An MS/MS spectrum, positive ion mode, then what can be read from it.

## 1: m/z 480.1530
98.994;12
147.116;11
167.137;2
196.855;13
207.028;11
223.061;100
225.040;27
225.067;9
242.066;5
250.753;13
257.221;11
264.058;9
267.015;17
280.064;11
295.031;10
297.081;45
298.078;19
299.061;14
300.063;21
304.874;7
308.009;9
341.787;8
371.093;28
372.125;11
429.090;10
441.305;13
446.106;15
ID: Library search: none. Tentative formulas, best first: C22H26NO11+ 0.13. It comes off at 7.1 min.

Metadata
Mass spectrometer: maXis
Sample metadata: run type: blank
Project: skin swabs
MassIVE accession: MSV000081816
